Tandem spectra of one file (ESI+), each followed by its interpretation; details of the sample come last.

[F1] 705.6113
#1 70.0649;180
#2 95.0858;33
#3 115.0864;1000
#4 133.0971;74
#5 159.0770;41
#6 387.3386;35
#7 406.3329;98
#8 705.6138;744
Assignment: Likely formula C43H80N2O5 ([M+H]+, ion C43H81N2O5+). Confidence 0.99. Retention time: 888 s.
Possible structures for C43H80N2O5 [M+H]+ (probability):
  CCCCCCCCC=CCCCCCCCC(=O)OC(C=CCCCCCCCC)CCCCCCCCC(=O)NC(CCCN)C(=O)O: 17%
  CCCCCCCCC=CCCCCCCCC(=O)OC(CCCCCCCC=CCCCCCCCC)CC(=O)NC(CCCN)C(=O)O (in silico): 8%
  CCCCCCC=CCC=CCCCCCCCCCC(=O)OC(CCCCCCCC)CCCCCCCC(=O)NC(CCCN)C(=O)O: 4%
  something else: 71%
Fragment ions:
  m/z 705.6138 precursor
  m/z 406.3329 C25H44NO3+
  m/z 159.0770 C6H11N2O3+
  m/z 133.0971 C5H13N2O2+
  m/z 115.0864 C5H11N2O+
  m/z 70.0649 C4H8N+

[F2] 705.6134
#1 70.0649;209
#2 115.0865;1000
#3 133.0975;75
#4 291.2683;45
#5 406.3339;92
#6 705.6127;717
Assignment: Likely formula C43H80N2O5 ([M+H]+, ion C43H81N2O5+). Confidence 0.99. Retention time: 889 s.
Possible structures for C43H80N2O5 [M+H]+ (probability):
  CCCCCCCCC=CCCCCCCCC(=O)OC(C=CCCCCCCCC)CCCCCCCCC(=O)NC(CCCN)C(=O)O: 17%
  CCCCCCCCC=CCCCCCCCC(=O)OC(CCCCCCCC=CCCCCCCCC)CC(=O)NC(CCCN)C(=O)O (in silico): 8%
  CCCCCCC=CCC=CCCCCCCCCCC(=O)OC(CCCCCCCC)CCCCCCCC(=O)NC(CCCN)C(=O)O: 4%
  something else: 71%
Fragment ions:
  m/z 705.6127 precursor
  m/z 406.3339 C25H44NO3+
  m/z 291.2683 C20H35O+
  m/z 133.0975 C5H13N2O2+
  m/z 115.0865 C5H11N2O+
  m/z 70.0649 C4H8N+

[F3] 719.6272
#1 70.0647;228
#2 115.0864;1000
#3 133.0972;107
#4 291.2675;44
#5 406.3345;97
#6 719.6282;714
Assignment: Likely formula C44H82N2O5 ([M+H]+, ion C44H83N2O5+). Confidence 0.98. Retention time: 890 s.
Possible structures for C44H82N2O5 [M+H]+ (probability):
  CCCCCCCCC=CC(CCCCCCCCC(=O)NC(CCCN)C(=O)O)OC(=O)CCCCCCCC=CCCCCCCCCC: 22%
  CCCCCCCCC=CCCCCCCCC(CC(=O)NC(CCCN)C(=O)O)OC(=O)CCCCCCCC=CCCCCCCCCC (in silico): 3%
  something else: 75%
Fragment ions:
  m/z 719.6282 precursor
  m/z 291.2675 C20H35O+
  m/z 133.0972 C5H13N2O2+
  m/z 115.0864 C5H11N2O+
  m/z 70.0647 C4H8N+

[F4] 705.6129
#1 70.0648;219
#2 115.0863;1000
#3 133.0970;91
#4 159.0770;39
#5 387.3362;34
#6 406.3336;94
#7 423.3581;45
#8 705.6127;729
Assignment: Likely formula C43H80N2O5 ([M+H]+, ion C43H81N2O5+). Confidence 0.99. Retention time: 891 s.
Possible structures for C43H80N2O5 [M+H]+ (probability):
  CCCCCCCCC=CCCCCCCCC(=O)OC(C=CCCCCCCCC)CCCCCCCCC(=O)NC(CCCN)C(=O)O: 17%
  CCCCCCCCC=CCCCCCCCC(=O)OC(CCCCCCCC=CCCCCCCCC)CC(=O)NC(CCCN)C(=O)O (in silico): 8%
  CCCCCCC=CCC=CCCCCCCCCCC(=O)OC(CCCCCCCC)CCCCCCCC(=O)NC(CCCN)C(=O)O: 4%
  something else: 71%
Fragment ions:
  m/z 705.6127 precursor
  m/z 423.3581 C25H47N2O3+
  m/z 406.3336 C25H44NO3+
  m/z 133.0970 C5H13N2O2+
  m/z 115.0863 C5H11N2O+
  m/z 70.0648 C4H8N+

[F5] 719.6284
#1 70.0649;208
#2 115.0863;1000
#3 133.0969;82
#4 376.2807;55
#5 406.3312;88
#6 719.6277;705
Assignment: Likely formula C44H82N2O5 ([M+H]+, ion C44H83N2O5+). Confidence 0.97. Retention time: 903 s.
Possible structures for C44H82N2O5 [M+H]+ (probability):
  CCCCCCCCC=CC(CCCCCCCCC(=O)NC(CCCN)C(=O)O)OC(=O)CCCCCCCC=CCCCCCCCCC: 22%
  CCCCCCCCC=CCCCCCCCC(CC(=O)NC(CCCN)C(=O)O)OC(=O)CCCCCCCC=CCCCCCCCCC (in silico): 3%
  something else: 75%
Fragment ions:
  m/z 719.6277 precursor
  m/z 406.3312 C25H44NO3+
  m/z 133.0969 C5H13N2O2+
  m/z 115.0863 C5H11N2O+
  m/z 70.0649 C4H8N+

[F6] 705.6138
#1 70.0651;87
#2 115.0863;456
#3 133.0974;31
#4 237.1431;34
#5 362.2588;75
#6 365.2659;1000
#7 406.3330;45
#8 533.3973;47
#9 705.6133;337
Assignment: Ion formula C43H81N2O5+; adduct and structure open. Retention time: 905 s.

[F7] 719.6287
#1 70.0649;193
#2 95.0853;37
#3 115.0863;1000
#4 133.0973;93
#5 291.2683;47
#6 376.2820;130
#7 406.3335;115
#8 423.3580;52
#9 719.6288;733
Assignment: Likely formula C44H82N2O5 ([M+H]+, ion C44H83N2O5+). Confidence 0.98. Retention time: 907 s.
Possible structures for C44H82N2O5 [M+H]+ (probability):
  CCCCCCCCC=CC(CCCCCCCCC(=O)NC(CCCN)C(=O)O)OC(=O)CCCCCCCC=CCCCCCCCCC: 22%
  CCCCCCCCC=CCCCCCCCC(CC(=O)NC(CCCN)C(=O)O)OC(=O)CCCCCCCC=CCCCCCCCCC (in silico): 3%
  something else: 75%
Fragment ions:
  m/z 719.6288 precursor
  m/z 423.3580 C25H47N2O3+
  m/z 406.3335 C25H44NO3+
  m/z 376.2820 C23H38NO3+
  m/z 291.2683 C20H35O+
  m/z 133.0973 C5H13N2O2+
  m/z 115.0863 C5H11N2O+
  m/z 70.0649 C4H8N+

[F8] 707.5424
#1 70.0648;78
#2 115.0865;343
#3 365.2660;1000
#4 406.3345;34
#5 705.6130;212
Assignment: Likely the lipid MG 17:1 (C20H38O4, [2M+Na]+). This ion alone may not settle the call. Confidence 0.88. Retention time: 908 s.
Fragment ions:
  m/z 365.2660 C20H38NaO4+

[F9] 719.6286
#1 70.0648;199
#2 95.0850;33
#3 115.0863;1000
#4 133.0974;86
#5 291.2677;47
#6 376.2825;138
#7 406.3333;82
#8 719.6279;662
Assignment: Likely formula C44H82N2O5 ([M+H]+, ion C44H83N2O5+). Class: Carboxylic acids and derivatives. Confidence 0.97. Retention time: 909 s.
Possible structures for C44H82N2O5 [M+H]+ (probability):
  CCCCCCCCC=CC(CCCCCCCCC(=O)NC(CCCN)C(=O)O)OC(=O)CCCCCCCC=CCCCCCCCCC: 22%
  CCCCCCCCC=CCCCCCCCC(CC(=O)NC(CCCN)C(=O)O)OC(=O)CCCCCCCC=CCCCCCCCCC (in silico): 3%
  something else: 75%
Fragment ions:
  m/z 719.6279 precursor
  m/z 406.3333 C25H44NO3+
  m/z 376.2825 C23H38NO3+
  m/z 291.2677 C20H35O+
  m/z 133.0974 C5H13N2O2+
  m/z 115.0863 C5H11N2O+
  m/z 70.0648 C4H8N+

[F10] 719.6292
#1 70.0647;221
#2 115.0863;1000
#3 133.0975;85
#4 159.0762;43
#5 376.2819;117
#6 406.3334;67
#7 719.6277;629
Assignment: Likely formula C44H82N2O5 ([M+H]+, ion C44H83N2O5+). Confidence 0.97. Retention time: 909 s.
Possible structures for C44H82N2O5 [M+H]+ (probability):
  CCCCCCCCC=CC(CCCCCCCCC(=O)NC(CCCN)C(=O)O)OC(=O)CCCCCCCC=CCCCCCCCCC: 22%
  CCCCCCCCC=CCCCCCCCC(CC(=O)NC(CCCN)C(=O)O)OC(=O)CCCCCCCC=CCCCCCCCCC (in silico): 3%
  something else: 75%
Fragment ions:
  m/z 719.6277 precursor
  m/z 406.3334 C25H44NO3+
  m/z 159.0762 C6H11N2O3+
  m/z 133.0975 C5H13N2O2+
  m/z 115.0863 C5H11N2O+
  m/z 70.0647 C4H8N+

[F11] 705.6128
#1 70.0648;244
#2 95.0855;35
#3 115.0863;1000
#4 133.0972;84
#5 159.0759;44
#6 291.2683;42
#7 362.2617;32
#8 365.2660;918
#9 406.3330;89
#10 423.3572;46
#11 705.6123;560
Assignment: Likely formula C43H80N2O5 ([M+H]+, ion C43H81N2O5+). Confidence 0.98. Retention time: 910 s.
Possible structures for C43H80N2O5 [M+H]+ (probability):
  CCCCCCCCC=CCCCCCCCC(=O)OC(C=CCCCCCCCC)CCCCCCCCC(=O)NC(CCCN)C(=O)O: 11%
  CCCCCCC=CCC=CCCCCCCCCCC(=O)OC(CCCCCCCC)CCCCCCCC(=O)NC(CCCN)C(=O)O: 6%
  CCCCCCCCC=CCCCCCCCC(=O)OC(CCCCCCCC=CCCCCCCCC)CC(=O)NC(CCCN)C(=O)O (in silico): 4%
  CCCCCCCCC=CCCCCCCCC(=O)OC(CCCC=CCCCCCCCC)CCCCCC(=O)NC(CCCN)C(=O)O (in silico): 4%
  something else: 75%
Fragment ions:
  m/z 705.6123 precursor
  m/z 423.3572 C25H47N2O3+
  m/z 406.3330 C25H44NO3+
  m/z 291.2683 C20H35O+
  m/z 159.0759 C6H11N2O3+
  m/z 133.0972 C5H13N2O2+
  m/z 115.0863 C5H11N2O+
  m/z 70.0648 C4H8N+

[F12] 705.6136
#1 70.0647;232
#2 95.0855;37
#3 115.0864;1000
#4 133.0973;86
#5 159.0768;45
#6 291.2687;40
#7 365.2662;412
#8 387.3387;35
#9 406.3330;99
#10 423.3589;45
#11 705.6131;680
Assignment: Likely formula C43H80N2O5 ([M+H]+, ion C43H81N2O5+). Confidence 0.98. Retention time: 912 s.
Possible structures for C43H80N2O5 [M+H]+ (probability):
  CCCCCCCCC=CCCCCCCCC(=O)OC(C=CCCCCCCCC)CCCCCCCCC(=O)NC(CCCN)C(=O)O: 11%
  CCCCCCC=CCC=CCCCCCCCCCC(=O)OC(CCCCCCCC)CCCCCCCC(=O)NC(CCCN)C(=O)O: 6%
  CCCCCCCCC=CCCCCCCCC(=O)OC(CCCCCCCC=CCCCCCCCC)CC(=O)NC(CCCN)C(=O)O (in silico): 4%
  CCCCCCCCC=CCCCCCCCC(=O)OC(CCCC=CCCCCCCCC)CCCCCC(=O)NC(CCCN)C(=O)O (in silico): 4%
  something else: 75%
Fragment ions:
  m/z 705.6131 precursor
  m/z 423.3589 C25H47N2O3+
  m/z 406.3330 C25H44NO3+
  m/z 365.2662 C22H37O4+
  m/z 159.0768 C6H11N2O3+
  m/z 133.0973 C5H13N2O2+
  m/z 115.0864 C5H11N2O+
  m/z 70.0647 C4H8N+

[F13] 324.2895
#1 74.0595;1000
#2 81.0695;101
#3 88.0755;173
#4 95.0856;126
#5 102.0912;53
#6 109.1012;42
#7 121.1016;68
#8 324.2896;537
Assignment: A weak lead: NAE 18:2, C20H37NO2, [M+H]+. Confidence 0.57. Retention time: 915 s.
Fragment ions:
  m/z 324.2896 precursor
  m/z 121.1016 C9H13+
  m/z 109.1012 C8H13+
  m/z 102.0912 C5H12NO+
  m/z 95.0856 C7H11+
  m/z 88.0755 C4H10NO+
  m/z 81.0695 C6H9+
  m/z 74.0595 C3H8NO+

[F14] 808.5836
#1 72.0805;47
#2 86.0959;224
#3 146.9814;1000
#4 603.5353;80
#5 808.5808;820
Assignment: Likely formula C44H84NO8P ([M+Na]+, ion C44H84NNaO8P+). Class: Glycerophospholipids. Confidence 0.81. Retention time: 915 s.
Fragment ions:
  m/z 808.5808 precursor
  m/z 146.9814 C2H5NaO4P+
  m/z 86.0959 C5H12N+
  m/z 72.0805 C4H10N+

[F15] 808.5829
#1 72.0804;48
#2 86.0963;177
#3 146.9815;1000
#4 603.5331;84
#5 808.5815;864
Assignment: Likely the lipid PC 36:2 (C44H84NO8P, [M+Na]+). Confidence 0.81. Retention time: 920 s.
Fragment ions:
  m/z 808.5815 precursor
  m/z 146.9815 C2H5NaO4P+
  m/z 86.0963 C5H12N+
  m/z 72.0804 C4H10N+

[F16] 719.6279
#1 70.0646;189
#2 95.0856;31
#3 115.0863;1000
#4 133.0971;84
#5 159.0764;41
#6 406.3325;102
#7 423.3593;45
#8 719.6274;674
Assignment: Likely formula C44H82N2O5 ([M+H]+, ion C44H83N2O5+). Confidence 0.99. Retention time: 922 s.
Possible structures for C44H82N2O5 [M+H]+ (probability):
  CCCCCCCCC=CC(CCCCCCCCC(=O)NC(CCCN)C(=O)O)OC(=O)CCCCCCCC=CCCCCCCCCC: 22%
  CCCCCCCCC=CCCCCCCCC(CC(=O)NC(CCCN)C(=O)O)OC(=O)CCCCCCCC=CCCCCCCCCC (in silico): 3%
  something else: 75%
Fragment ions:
  m/z 719.6274 precursor
  m/z 423.3593 C25H47N2O3+
  m/z 406.3325 C25H44NO3+
  m/z 159.0764 C6H11N2O3+
  m/z 133.0971 C5H13N2O2+
  m/z 115.0863 C5H11N2O+
  m/z 70.0646 C4H8N+

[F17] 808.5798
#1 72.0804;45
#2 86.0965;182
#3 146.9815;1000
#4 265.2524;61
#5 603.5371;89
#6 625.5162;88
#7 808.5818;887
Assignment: A weak lead: PC 36:2, C44H84NO8P, [M+Na]+. A better scan would help confirm this. Confidence 0.68. Retention time: 922 s.
Fragment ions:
  m/z 808.5818 precursor
  m/z 265.2524 C18H33O+
  m/z 146.9815 C2H5NaO4P+
  m/z 86.0965 C5H12N+
  m/z 72.0804 C4H10N+

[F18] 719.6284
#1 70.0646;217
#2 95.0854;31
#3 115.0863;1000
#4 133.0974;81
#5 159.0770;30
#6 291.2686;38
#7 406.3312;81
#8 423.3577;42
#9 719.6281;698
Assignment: Likely formula C44H82N2O5 ([M+H]+, ion C44H83N2O5+). Confidence 0.99. Retention time: 923 s.
Possible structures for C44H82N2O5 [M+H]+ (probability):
  CCCCCCCCC=CC(CCCCCCCCC(=O)NC(CCCN)C(=O)O)OC(=O)CCCCCCCC=CCCCCCCCCC: 22%
  CCCCCCCCC=CCCCCCCCC(CC(=O)NC(CCCN)C(=O)O)OC(=O)CCCCCCCC=CCCCCCCCCC (in silico): 3%
  something else: 75%
Fragment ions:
  m/z 719.6281 precursor
  m/z 423.3577 C25H47N2O3+
  m/z 406.3312 C25H44NO3+
  m/z 133.0974 C5H13N2O2+
  m/z 115.0863 C5H11N2O+
  m/z 70.0646 C4H8N+

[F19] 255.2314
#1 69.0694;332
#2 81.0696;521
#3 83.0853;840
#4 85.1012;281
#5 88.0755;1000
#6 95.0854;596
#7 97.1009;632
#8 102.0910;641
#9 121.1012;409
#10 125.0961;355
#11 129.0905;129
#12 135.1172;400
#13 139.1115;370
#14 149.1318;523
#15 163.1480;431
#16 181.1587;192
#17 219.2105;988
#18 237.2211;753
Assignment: Likely formula C16H30O2 ([M+H]+, ion C16H31O2+). Confidence 0.80. Retention time: 924 s.
Possible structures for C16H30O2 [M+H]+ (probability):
  5-hexadecanolide, CCCCCCCCCCCC1CCCC(=O)O1: 8%
  5-Dodecyldihydro-2(3H)-furanone, CCCCCCCCCCCCC1CCC(=O)O1: 4%
  6-isopentyl-9-methyl-5-decenoic acid, CC(C)CCC(=CCCCC(=O)O)CCC(C)C: 3%
  something else: 85%
Fragment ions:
  m/z 237.2211 C16H29O+ (H2O lost)
  m/z 219.2105 C16H27+ (2 H2O lost)
  m/z 181.1587 C12H21O+ (C4H10O lost)
  m/z 139.1115 C9H15O+
  m/z 135.1172 C10H15+
  m/z 129.0905 C7H13O2+
  m/z 125.0961 C8H13O+
  m/z 121.1012 C9H13+
  m/z 97.1009 C7H13+
  m/z 95.0854 C7H11+
  m/z 85.1012 C6H13+
  m/z 83.0853 C6H11+
  m/z 81.0696 C6H9+
  m/z 69.0694 C5H9+

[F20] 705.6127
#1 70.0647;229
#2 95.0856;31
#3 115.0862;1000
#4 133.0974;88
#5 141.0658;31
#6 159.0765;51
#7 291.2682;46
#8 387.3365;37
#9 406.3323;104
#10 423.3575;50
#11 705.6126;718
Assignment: Likely formula C43H80N2O5 ([M+H]+, ion C43H81N2O5+). Confidence 0.99. Retention time: 925 s.
Possible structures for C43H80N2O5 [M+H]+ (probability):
  CCCCCCCCC=CCCCCCCCC(=O)OC(C=CCCCCCCCC)CCCCCCCCC(=O)NC(CCCN)C(=O)O: 17%
  CCCCCCCCC=CCCCCCCCC(=O)OC(CCCCCCCC=CCCCCCCCC)CC(=O)NC(CCCN)C(=O)O (in silico): 8%
  CCCCCCC=CCC=CCCCCCCCCCC(=O)OC(CCCCCCCC)CCCCCCCC(=O)NC(CCCN)C(=O)O: 4%
  something else: 71%
Fragment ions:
  m/z 705.6126 precursor
  m/z 423.3575 C25H47N2O3+
  m/z 406.3323 C25H44NO3+
  m/z 291.2682 C20H35O+
  m/z 159.0765 C6H11N2O3+
  m/z 133.0974 C5H13N2O2+
  m/z 115.0862 C5H11N2O+
  m/z 70.0647 C4H8N+

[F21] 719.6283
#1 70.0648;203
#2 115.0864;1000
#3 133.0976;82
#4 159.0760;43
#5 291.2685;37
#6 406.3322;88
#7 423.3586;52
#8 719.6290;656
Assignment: Likely formula C44H82N2O5 ([M+H]+, ion C44H83N2O5+). Confidence 0.99. Retention time: 925 s.
Possible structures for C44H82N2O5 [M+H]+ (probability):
  CCCCCCCCC=CC(CCCCCCCCC(=O)NC(CCCN)C(=O)O)OC(=O)CCCCCCCC=CCCCCCCCCC: 22%
  CCCCCCCCC=CCCCCCCCC(CC(=O)NC(CCCN)C(=O)O)OC(=O)CCCCCCCC=CCCCCCCCCC (in silico): 3%
  something else: 75%
Fragment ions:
  m/z 719.6290 precursor
  m/z 423.3586 C25H47N2O3+
  m/z 406.3322 C25H44NO3+
  m/z 159.0760 C6H11N2O3+
  m/z 133.0976 C5H13N2O2+
  m/z 115.0864 C5H11N2O+
  m/z 70.0648 C4H8N+

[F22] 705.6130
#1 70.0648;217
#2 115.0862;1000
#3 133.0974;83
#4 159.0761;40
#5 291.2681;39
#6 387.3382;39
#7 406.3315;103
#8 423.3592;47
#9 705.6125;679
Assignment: Likely formula C43H80N2O5 ([M+H]+, ion C43H81N2O5+). Confidence 0.99. Retention time: 926 s.
Possible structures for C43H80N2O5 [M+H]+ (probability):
  CCCCCCCCC=CCCCCCCCC(=O)OC(C=CCCCCCCCC)CCCCCCCCC(=O)NC(CCCN)C(=O)O: 17%
  CCCCCCCCC=CCCCCCCCC(=O)OC(CCCCCCCC=CCCCCCCCC)CC(=O)NC(CCCN)C(=O)O (in silico): 8%
  CCCCCCC=CCC=CCCCCCCCCCC(=O)OC(CCCCCCCC)CCCCCCCC(=O)NC(CCCN)C(=O)O: 4%
  something else: 71%
Fragment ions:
  m/z 705.6125 precursor
  m/z 423.3592 C25H47N2O3+
  m/z 406.3315 C25H44NO3+
  m/z 159.0761 C6H11N2O3+
  m/z 133.0974 C5H13N2O2+
  m/z 115.0862 C5H11N2O+
  m/z 70.0648 C4H8N+

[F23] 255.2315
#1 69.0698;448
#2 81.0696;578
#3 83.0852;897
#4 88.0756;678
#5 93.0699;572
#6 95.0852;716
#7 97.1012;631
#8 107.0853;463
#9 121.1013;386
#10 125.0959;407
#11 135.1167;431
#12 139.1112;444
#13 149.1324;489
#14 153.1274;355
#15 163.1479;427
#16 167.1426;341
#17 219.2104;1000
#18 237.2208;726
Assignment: Likely formula C16H30O2 ([M+H]+, ion C16H31O2+). Confidence 0.82. Retention time: 927 s.
Possible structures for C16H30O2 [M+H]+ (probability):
  5-hexadecanolide, CCCCCCCCCCCC1CCCC(=O)O1: 8%
  5-Dodecyldihydro-2(3H)-furanone, CCCCCCCCCCCCC1CCC(=O)O1: 4%
  6-isopentyl-9-methyl-5-decenoic acid, CC(C)CCC(=CCCCC(=O)O)CCC(C)C: 3%
  something else: 85%
Fragment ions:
  m/z 237.2208 C16H29O+ (H2O lost)
  m/z 219.2104 C16H27+ (2 H2O lost)
  m/z 167.1426 C11H19O+ (C5H12O lost)
  m/z 153.1274 C10H17O+
  m/z 139.1112 C9H15O+
  m/z 135.1167 C10H15+
  m/z 125.0959 C8H13O+
  m/z 121.1013 C9H13+
  m/z 107.0853 C8H11+
  m/z 97.1012 C7H13+
  m/z 95.0852 C7H11+
  m/z 93.0699 C7H9+
  m/z 83.0852 C6H11+
  m/z 81.0696 C6H9+
  m/z 69.0698 C5H9+

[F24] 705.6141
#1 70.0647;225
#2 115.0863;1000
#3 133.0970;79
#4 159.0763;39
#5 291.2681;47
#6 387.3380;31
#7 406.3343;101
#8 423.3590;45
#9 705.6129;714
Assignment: Likely formula C43H80N2O5 ([M+H]+, ion C43H81N2O5+). Confidence 0.99. Retention time: 927 s.
Possible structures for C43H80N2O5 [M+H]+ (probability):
  CCCCCCCCC=CCCCCCCCC(=O)OC(C=CCCCCCCCC)CCCCCCCCC(=O)NC(CCCN)C(=O)O: 17%
  CCCCCCCCC=CCCCCCCCC(=O)OC(CCCCCCCC=CCCCCCCCC)CC(=O)NC(CCCN)C(=O)O (in silico): 8%
  CCCCCCC=CCC=CCCCCCCCCCC(=O)OC(CCCCCCCC)CCCCCCCC(=O)NC(CCCN)C(=O)O: 4%
  something else: 71%
Fragment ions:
  m/z 705.6129 precursor
  m/z 423.3590 C25H47N2O3+
  m/z 291.2681 C20H35O+
  m/z 133.0970 C5H13N2O2+
  m/z 115.0863 C5H11N2O+
  m/z 70.0647 C4H8N+

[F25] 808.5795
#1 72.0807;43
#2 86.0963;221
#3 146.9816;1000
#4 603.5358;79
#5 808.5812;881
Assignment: Likely the lipid PC 36:2 (C44H84NO8P, [M+Na]+). Confidence 0.81. Retention time: 936 s.
Fragment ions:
  m/z 808.5812 precursor
  m/z 146.9816 C2H5NaO4P+
  m/z 86.0963 C5H12N+
  m/z 72.0807 C4H10N+

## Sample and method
Source: Pleionea
Mass spectrometer: impact II
Preparation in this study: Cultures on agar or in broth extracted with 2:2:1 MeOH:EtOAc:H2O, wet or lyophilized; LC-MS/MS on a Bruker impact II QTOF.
Strain: Cn-H1-48
Medium: agar
Extract: Lyophilized
Data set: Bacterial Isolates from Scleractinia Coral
